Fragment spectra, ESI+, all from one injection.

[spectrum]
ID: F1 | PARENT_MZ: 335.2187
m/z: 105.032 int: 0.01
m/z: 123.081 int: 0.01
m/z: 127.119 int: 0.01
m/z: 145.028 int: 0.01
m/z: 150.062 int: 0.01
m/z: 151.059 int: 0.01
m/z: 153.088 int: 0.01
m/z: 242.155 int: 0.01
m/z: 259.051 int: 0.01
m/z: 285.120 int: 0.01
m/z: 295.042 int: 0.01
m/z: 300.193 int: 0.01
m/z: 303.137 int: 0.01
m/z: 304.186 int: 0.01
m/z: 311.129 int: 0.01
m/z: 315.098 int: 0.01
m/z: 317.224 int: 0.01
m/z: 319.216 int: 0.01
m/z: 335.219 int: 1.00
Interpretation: Ion formula probably C18H32NaO4+. This scan alone may not settle the call. RT = 5.1 min

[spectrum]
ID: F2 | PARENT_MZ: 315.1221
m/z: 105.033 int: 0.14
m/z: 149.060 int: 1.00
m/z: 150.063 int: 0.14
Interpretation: Tentatively Diethylene glycol dibenzoate, O=C(OCCOCCOC(=O)c1ccccc1)c1ccccc1 (C18H18O5, [M+H]+). RT = 5.3 min.
Peaks:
105.033 C7H5O+
149.060 C9H9O2+
Structure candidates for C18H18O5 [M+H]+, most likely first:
0.62 Diethylene glycol dibenzoate, O=C(OCCOCCOC(=O)c1ccccc1)c1ccccc1
0.38 other

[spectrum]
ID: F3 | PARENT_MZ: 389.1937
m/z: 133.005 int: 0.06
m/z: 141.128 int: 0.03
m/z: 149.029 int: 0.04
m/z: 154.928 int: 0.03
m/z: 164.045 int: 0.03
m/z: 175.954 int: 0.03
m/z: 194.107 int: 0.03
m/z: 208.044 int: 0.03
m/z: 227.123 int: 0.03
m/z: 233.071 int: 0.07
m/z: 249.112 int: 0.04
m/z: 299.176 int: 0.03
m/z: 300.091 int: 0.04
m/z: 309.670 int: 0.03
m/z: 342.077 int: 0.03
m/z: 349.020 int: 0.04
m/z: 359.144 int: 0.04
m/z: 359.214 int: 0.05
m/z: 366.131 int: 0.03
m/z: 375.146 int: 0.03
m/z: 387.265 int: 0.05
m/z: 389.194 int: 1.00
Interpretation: Ion formula probably C20H30NaO6+. RT = 5.1 min

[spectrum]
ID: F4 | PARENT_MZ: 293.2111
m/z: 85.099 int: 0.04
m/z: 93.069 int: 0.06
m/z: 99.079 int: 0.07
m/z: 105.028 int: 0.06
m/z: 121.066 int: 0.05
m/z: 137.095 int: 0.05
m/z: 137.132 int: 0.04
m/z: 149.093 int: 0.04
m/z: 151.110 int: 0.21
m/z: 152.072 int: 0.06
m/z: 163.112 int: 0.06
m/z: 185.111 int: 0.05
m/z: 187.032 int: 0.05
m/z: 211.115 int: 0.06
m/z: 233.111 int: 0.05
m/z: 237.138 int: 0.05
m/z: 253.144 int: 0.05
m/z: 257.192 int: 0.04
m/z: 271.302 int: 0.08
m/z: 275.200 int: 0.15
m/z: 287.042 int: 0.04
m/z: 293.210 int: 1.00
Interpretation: Ion formula probably C18H29O3+. RT = 5.5 min

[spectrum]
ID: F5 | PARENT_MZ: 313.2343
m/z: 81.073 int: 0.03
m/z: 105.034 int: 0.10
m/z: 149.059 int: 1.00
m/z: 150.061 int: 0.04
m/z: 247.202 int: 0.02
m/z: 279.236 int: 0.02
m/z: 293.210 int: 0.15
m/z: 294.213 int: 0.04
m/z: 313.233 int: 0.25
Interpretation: Ion formula probably C16H34NaO4+. This ion alone may not settle the call. RT = 5.5 min

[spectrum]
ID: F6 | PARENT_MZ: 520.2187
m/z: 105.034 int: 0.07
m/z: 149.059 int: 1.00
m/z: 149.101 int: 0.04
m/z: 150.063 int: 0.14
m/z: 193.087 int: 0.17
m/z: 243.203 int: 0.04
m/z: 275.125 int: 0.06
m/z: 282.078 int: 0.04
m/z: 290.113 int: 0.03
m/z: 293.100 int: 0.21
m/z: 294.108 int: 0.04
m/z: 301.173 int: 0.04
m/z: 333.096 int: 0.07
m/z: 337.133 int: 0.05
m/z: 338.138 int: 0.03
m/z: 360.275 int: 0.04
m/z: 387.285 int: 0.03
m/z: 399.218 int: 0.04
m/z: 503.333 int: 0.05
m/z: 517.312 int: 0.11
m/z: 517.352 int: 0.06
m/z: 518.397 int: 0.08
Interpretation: Ion formula probably C26H34NO10+. This scan alone may not settle the call. RT = 5.4 min.
Peaks:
105.034 C7H5O+
149.059 C9H9O2+
193.087 C11H13O3+
333.096 C17H17O7+

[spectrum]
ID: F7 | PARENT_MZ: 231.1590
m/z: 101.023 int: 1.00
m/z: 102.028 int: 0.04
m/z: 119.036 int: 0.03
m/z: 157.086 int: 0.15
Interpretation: Likely Dibutyl succinate, CCCCOC(=O)CCC(=O)OCCCC (C12H22O4, [M+H]+). RT = 5.5 min.
Peaks:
101.023 C4H5O3+
157.086 C8H13O3+ from *C(=O)CCC(=O)OCCCC
Structure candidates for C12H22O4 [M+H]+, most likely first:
0.82 Dibutyl succinate, CCCCOC(=O)CCC(=O)OCCCC
0.18 other

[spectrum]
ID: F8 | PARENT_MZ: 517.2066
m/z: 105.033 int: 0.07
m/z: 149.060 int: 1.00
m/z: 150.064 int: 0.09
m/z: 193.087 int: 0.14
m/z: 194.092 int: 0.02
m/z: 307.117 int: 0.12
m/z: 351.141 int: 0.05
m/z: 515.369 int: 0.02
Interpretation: Ion formula probably C27H33O10+. This scan alone may not settle the call. RT = 5.7 min.
Peaks:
105.033 C7H5O+
149.060 C9H9O2+
307.117 C16H19O6+

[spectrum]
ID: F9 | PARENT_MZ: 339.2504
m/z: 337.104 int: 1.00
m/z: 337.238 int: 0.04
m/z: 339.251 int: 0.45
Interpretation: Ion formula probably C18H36NaO4+. Some main peaks are unassigned, so the spectrum may be mixed. RT = 5.5 min

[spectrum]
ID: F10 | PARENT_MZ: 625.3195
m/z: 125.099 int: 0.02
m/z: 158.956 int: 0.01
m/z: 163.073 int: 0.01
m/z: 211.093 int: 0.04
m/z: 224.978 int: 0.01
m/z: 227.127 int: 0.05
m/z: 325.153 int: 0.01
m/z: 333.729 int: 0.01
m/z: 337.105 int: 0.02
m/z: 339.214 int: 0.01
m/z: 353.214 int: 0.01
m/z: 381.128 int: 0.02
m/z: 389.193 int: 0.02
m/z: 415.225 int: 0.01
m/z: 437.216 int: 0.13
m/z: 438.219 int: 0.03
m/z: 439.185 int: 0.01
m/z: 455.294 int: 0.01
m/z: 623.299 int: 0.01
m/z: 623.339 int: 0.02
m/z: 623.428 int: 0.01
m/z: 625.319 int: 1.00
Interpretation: Ion formula probably C30H50NaO12+. This scan alone may not settle the call. RT = 5.1 min.
Peaks:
163.073 C8H12NaO2+
211.093 C9H16NaO4+
227.127 C12H19O4+
339.214 C17H32NaO5+
389.193 C20H30NaO6+
625.319 C30H50NaO12+ (precursor)
Structure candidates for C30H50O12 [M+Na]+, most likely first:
0.14 CC(CC(=O)O)OC1OC(COC(=O)C(C)(C)C)C(OC(=O)C(C)(C)C)C(OC(=O)C(C)(C)C)C1OC(=O)C(C)(C)C
0.86 other

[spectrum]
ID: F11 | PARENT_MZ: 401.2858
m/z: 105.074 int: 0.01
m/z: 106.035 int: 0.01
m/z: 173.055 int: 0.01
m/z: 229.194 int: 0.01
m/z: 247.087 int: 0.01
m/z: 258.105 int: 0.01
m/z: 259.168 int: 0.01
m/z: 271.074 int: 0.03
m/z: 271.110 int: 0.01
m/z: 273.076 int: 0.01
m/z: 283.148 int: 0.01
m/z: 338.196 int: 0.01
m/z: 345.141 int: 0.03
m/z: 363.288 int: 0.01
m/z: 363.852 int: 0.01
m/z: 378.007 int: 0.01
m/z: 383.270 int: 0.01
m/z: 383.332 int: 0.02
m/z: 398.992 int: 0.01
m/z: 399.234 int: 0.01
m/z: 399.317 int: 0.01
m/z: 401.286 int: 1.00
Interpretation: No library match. No formula scored well. By mass alone: 173.055 C6H9N2O4+. RT = 5.6 min

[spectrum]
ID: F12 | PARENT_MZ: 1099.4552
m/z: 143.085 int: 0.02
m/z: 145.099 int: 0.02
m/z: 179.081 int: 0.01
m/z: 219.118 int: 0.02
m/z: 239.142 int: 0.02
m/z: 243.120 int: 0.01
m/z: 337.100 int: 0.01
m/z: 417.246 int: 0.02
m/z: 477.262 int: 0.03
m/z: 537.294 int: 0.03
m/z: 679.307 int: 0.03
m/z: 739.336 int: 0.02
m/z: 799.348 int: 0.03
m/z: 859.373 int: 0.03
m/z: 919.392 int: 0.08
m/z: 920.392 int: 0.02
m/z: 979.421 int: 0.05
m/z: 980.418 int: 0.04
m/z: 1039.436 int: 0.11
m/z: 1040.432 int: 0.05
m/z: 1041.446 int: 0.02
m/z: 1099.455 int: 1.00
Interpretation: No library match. No formula scored well. Losses from the precursor: C2H4O2 to 1039.436, C6H12O6 to 919.392. By mass alone: 143.085 C11H11+. RT = 5.4 min

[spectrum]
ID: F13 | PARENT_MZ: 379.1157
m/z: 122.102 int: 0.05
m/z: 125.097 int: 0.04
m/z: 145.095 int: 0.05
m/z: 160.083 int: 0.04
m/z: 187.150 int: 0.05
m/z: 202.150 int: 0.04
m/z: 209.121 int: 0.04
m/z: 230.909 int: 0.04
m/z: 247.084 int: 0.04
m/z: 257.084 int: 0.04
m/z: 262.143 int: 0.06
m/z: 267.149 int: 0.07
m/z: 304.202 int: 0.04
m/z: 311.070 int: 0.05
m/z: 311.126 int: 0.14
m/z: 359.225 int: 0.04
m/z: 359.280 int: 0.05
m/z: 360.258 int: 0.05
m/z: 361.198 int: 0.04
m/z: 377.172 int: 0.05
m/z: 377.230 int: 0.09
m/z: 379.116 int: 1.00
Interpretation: Ion formula probably C20H20NaO6+. RT = 5.2 min

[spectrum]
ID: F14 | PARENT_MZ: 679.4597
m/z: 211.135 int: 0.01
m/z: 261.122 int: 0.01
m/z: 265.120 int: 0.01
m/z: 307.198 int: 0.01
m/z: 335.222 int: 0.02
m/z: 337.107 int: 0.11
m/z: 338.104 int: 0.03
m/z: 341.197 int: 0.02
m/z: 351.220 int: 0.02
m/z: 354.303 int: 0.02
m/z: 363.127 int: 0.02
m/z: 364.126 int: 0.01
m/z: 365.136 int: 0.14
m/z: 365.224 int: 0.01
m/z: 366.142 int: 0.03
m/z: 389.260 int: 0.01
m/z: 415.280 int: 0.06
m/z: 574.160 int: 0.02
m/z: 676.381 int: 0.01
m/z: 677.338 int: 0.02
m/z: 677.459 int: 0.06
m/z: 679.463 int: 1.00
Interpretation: Ion formula probably C33H68NaO12+. This ion alone may not settle the call. RT = 5.2 min

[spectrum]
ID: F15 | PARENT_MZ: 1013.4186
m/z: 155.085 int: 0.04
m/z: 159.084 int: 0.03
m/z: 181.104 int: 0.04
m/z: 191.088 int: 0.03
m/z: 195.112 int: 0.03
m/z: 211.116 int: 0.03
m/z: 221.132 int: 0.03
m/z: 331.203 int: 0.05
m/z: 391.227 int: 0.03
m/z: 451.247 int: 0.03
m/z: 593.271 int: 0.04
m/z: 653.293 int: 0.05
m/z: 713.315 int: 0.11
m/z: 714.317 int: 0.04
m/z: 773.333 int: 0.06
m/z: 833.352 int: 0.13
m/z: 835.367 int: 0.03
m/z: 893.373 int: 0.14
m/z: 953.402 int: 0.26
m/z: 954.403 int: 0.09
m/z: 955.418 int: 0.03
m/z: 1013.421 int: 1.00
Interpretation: Ion formula probably C46H70NaO23+. This scan alone may not settle the call. RT = 5.2 min.
Peaks:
155.085 C12H11+
221.132 C17H17+
331.203 C22H28NaO+
391.227 C26H31O3+
593.271 C32H42NaO9+
653.293 C34H46NaO11+
713.315 C36H50NaO13+
773.333 C38H54NaO15+
833.352 C40H58NaO17+
835.367 C40H60NaO17+
893.373 C42H62NaO19+
1013.421 C46H70NaO23+ (precursor)

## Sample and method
Sample origin: Homo sapiens
Mass spectrometer: maXis
Material: feces
Project: Danone fermentation study
